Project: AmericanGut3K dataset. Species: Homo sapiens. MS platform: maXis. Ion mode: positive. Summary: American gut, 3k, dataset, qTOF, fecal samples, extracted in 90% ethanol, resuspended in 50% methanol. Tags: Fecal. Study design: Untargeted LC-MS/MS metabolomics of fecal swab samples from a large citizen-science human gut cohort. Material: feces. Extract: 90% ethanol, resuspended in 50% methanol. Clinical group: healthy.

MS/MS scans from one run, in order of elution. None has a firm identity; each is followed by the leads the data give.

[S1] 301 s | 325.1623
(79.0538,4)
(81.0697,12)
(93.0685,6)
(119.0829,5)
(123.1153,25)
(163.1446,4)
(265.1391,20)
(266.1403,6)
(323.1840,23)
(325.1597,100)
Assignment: Tentative composition C15H26NaO6+. A better scan would help confirm this.

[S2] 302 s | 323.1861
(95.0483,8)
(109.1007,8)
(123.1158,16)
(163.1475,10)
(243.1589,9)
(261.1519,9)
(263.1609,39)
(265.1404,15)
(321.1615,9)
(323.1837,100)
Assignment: Small ions: 163.1475 C12H19+, 123.1158 C9H15+, 109.1007 C8H13+.

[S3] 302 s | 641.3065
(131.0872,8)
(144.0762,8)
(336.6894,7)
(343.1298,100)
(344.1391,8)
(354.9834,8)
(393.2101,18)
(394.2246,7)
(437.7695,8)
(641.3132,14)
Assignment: Small ions: 144.0762 C5H10N3O2+.
